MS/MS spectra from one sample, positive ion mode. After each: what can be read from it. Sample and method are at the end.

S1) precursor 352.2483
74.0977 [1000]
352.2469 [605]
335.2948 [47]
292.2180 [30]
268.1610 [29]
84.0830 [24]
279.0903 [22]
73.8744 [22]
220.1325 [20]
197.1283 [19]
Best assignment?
Ion formula C20H34NO4+; adduct and structure open. This scan alone may not settle the call. RT = 7.8 min

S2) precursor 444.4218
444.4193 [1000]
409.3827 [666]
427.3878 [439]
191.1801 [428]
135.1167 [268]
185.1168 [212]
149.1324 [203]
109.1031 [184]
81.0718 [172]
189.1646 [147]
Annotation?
Best ion formula, uncertain: C30H54NO+. This scan alone may not settle the call. RT = 6.7 min

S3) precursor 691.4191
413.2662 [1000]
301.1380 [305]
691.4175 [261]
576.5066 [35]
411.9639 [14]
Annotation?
Best ion formula, uncertain: C40H60NaO8+. (p = 0.68). RT = 7.8 min

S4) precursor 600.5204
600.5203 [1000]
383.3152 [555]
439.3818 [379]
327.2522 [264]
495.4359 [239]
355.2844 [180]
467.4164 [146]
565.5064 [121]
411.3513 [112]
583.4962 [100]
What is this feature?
Ion formula C35H70NO6+; adduct and structure open. RT = 7.8 min

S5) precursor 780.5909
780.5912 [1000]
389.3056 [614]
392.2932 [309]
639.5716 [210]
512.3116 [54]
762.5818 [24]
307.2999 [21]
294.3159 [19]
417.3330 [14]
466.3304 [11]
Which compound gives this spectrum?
A weak lead: PE O-40:5, C45H82NO7P, [M+H]+. (p = 0.52). RT = 7.6 min.
Fragment ions: m/z 389.3056 C25H41O3+; m/z 512.3116 C27H47NO6P+; m/z 639.5716 C43H75O3+ (C2H8NO4P lost); m/z 780.5912 C45H83NO7P+ precursor

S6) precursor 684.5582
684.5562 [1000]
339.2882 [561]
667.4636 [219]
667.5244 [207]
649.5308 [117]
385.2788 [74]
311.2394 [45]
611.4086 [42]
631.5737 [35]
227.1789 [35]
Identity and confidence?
Best ion formula, uncertain: C43H74NO5+. RT = 7.5 min.
Fragment ions: m/z 227.1789 C17H23+; m/z 339.2882 C21H39O3+; m/z 667.5244 C43H71O5+ (NH3 lost); m/z 684.5562 C43H74NO5+ precursor

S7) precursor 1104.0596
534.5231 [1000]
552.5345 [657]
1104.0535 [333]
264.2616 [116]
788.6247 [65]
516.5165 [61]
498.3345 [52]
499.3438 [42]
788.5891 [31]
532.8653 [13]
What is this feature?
Best ion formula, uncertain: C70H139N2O6+. Much of the strong signal is not assigned to this ion. RT = 7.2 min

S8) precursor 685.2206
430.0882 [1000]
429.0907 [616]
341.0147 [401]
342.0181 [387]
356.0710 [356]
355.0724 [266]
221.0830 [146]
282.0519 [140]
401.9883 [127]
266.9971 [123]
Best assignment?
Formula candidates: C28H37N4O16+ (score 0.11, explains 91%). RT = 8.1 min

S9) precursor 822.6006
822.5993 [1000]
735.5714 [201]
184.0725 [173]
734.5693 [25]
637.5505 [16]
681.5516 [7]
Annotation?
Ion formula C47H85NO8P+; adduct and structure open. RT = 6.4 min

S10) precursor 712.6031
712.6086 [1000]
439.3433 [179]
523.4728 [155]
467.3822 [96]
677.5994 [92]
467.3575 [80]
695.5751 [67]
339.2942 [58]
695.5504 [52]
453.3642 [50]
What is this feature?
Mass differences fit NH3 to 695.5751. RT = 7.9 min

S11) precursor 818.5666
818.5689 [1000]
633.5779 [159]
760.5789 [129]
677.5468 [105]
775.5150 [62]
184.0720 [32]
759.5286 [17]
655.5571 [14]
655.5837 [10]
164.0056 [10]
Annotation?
Best ion formula, uncertain: C45H82NNaO8P+. Class: Glycerophospholipids. (p = 0.86). RT = 7.4 min

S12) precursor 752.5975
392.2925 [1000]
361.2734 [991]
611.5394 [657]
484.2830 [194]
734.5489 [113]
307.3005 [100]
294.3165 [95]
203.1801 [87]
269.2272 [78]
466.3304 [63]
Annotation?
Formula candidates: C44H83NO6P+ (score 0.28, explains 83%). RT = 7.2 min

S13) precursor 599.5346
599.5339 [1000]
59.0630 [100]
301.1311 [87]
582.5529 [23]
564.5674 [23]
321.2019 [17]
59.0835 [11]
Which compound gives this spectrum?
Best ion formula, uncertain: C35H71N2O5+. This ion alone may not settle the call. RT = 7.4 min

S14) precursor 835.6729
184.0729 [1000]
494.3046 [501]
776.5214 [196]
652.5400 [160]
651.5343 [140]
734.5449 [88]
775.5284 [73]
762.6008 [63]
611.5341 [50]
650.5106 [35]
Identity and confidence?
A weak lead: SM 44:5;O2, C49H91N2O6P, [M+H]+. This scan alone may not settle the call. (p = 0.67). RT = 7.0 min.
Fragment ions: m/z 184.0729 C5H15NO4P+; m/z 651.5343 C39H74NO4P+•; m/z 652.5400 C39H75NO4P+ (C10H17NO2 lost); m/z 734.5449 C43H77NO6P+ (C6H15N lost)

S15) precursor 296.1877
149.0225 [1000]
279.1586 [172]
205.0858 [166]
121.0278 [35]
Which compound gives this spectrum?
Likely Dibutyl phthalate, CCCCOC(=O)c1ccccc1C(=O)OCCCC or a close isomer (C16H22O4, [M+NH4]+). Class: Benzene and substituted derivatives. (p = 0.90). RT = 7.9 min.
Candidates for C16H22O4 [M+NH4]+, with the chance of each: Dibutyl phthalate, CCCCOC(=O)c1ccccc1C(=O)OCCCC (0.45); Diisobutyl phthalate, CC(C)COC(=O)c1ccccc1C(=O)OCC(C)C (0.03); something else (0.52)
Fragment ions: m/z 149.0225 C8H5O3+ (C8H21NO lost); m/z 279.1586 C16H23O4+ (NH3 lost)

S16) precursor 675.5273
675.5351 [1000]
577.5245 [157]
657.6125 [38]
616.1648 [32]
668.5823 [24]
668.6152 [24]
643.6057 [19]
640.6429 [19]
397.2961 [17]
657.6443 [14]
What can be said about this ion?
Likely inorganic or metal-containing ion. (p = 0.65). RT = 8.0 min

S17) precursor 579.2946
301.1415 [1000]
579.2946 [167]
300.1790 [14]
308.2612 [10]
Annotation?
Ion formula C32H44NaO8+; adduct and structure open. This scan alone may not settle the call. (p = 0.95). RT = 7.7 min

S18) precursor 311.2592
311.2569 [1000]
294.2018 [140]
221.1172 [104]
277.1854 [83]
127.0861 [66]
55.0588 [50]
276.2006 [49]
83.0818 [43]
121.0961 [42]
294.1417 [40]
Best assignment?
Not annotated. RT = 7.4 min

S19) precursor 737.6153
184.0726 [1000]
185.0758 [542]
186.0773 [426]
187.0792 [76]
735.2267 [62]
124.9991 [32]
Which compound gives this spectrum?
A weak lead: PC O-32:0, C40H82NO7P, [M+NH4]+. (p = 0.61). RT = 6.5 min.
Fragment ions: m/z 184.0726 C5H15NO4P+

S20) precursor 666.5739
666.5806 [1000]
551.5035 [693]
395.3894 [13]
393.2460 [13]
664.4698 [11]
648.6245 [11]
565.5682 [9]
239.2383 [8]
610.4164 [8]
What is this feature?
Likely inorganic or metal-containing ion. (p = 0.65). RT = 7.7 min

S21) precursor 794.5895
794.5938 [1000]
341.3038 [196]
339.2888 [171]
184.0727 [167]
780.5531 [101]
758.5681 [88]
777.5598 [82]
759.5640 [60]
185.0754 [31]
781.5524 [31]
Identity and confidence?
Mass differences fit NH3 to 777.5598, 2 H2O to 758.5681. RT = 6.2 min

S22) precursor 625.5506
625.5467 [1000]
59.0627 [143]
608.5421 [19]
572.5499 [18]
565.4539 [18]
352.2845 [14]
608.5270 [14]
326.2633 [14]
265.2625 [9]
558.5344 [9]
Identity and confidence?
Best ion formula, uncertain: C37H73N2O5+. This scan alone may not settle the call. RT = 7.5 min

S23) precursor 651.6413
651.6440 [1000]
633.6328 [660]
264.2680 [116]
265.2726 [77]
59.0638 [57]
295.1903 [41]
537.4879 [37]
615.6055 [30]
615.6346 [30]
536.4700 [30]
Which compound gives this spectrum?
Best ion formula, uncertain: C41H83N2O3+. This ion alone may not settle the call. RT = 8.3 min

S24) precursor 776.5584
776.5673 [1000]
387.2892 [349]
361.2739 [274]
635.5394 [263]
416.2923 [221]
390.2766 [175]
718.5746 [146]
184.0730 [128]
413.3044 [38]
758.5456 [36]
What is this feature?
Mass differences fit H2O to 758.5456, C2H8NO4P to 635.5394. RT = 6.8 min

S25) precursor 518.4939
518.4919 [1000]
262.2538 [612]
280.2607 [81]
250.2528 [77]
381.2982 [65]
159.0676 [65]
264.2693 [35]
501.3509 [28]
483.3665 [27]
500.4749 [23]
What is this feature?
Ion formula C34H64NO2+; adduct and structure open. This scan alone may not settle the call. RT = 6.3 min

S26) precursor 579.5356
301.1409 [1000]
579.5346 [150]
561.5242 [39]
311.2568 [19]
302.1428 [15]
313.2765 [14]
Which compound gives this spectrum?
Best ion formula, uncertain: C37H71O4+. This ion alone may not settle the call. RT = 8.0 min

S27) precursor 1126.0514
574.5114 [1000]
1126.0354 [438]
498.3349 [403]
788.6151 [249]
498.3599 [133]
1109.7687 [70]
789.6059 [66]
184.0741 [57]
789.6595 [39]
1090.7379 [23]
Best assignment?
Best ion formula, uncertain: C70H138N2NaO6+. This ion alone may not settle the call. RT = 7.2 min

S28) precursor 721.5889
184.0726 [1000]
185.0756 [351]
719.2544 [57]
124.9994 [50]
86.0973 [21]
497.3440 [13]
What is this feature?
Ion C39H82N2O7P+, likely [M+H]+ of C39H81N2O7P; structure open. (p = 0.84). RT = 6.2 min.
Fragment ions: m/z 124.9994 C2H6O4P+; m/z 184.0726 C5H15NO4P+

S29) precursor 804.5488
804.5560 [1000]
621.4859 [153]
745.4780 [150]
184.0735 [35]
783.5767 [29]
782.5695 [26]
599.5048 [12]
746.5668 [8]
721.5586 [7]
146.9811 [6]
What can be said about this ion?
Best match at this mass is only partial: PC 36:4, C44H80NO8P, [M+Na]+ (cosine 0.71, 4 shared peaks). RT = 6.2 min

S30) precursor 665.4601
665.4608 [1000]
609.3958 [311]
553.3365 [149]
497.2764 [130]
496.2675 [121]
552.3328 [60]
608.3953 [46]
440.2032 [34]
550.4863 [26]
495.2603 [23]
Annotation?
Best ion formula, uncertain: C42H64O4P+. What was isolated is the M+2 isotope of that ion. RT = 7.6 min

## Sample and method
Species: Mus musculus
Study design: Macrophages from wild type and RAGE knockout mice were left untreated or exposed to BSA control, palmitate plus oleate, or conditioned media from adipocytes treated with BSA or palmitate plus oleate. The study examines how fatty acids and genotype affect macrophage lipid levels, with 4 replicates per group.
Sample metadata: treatment: BSA (control); method: QTOF positive mode; genotype: RAGE knockout; material: macrophages
Dataset: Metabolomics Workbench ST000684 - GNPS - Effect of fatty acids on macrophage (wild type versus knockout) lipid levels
